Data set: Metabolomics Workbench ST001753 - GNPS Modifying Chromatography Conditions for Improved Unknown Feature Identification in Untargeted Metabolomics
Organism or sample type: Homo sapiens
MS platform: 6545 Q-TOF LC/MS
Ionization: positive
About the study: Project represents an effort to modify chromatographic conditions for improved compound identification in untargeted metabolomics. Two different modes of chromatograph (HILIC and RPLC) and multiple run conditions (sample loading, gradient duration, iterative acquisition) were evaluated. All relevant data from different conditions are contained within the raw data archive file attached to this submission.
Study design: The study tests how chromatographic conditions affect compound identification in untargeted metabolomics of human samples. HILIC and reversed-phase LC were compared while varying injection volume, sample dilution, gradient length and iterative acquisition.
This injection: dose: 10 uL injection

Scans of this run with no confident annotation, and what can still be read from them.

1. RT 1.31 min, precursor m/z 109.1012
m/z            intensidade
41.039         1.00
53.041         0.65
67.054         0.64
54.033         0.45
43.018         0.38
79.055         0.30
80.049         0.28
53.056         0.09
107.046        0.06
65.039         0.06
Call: Tentative composition C8H13+. (p = 0.85).
Peaks: 41.039 C3H5+ loss of C5H8; 65.039 C5H5+ loss of C3H8; 67.054 C5H7+ loss of C3H6; 79.055 C6H7+ loss of C2H6

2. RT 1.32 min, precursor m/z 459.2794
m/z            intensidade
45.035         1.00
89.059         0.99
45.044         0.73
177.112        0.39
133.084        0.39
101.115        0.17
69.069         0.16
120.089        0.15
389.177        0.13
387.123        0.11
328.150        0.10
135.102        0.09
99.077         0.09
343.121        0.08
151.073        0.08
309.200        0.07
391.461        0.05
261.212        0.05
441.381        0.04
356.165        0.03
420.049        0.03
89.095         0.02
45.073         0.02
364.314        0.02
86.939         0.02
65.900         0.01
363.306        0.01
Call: Tentative composition C20H43O11+.

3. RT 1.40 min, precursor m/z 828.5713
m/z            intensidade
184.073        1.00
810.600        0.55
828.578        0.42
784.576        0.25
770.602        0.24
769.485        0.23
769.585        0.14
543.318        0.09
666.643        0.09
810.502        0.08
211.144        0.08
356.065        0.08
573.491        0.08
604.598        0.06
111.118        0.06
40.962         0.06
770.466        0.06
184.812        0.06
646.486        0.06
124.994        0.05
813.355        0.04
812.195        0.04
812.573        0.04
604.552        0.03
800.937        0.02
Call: Tentative composition C43H84NNaO10P+. Another ion of the same compound would help confirm this. (p = 0.74).
Peaks: 573.491 C37H65O4+; 666.643 C42H84NO4+; 784.576 C42H84NNaO8P+ loss of CO2; 828.578 C43H84NNaO10P+ (precursor)
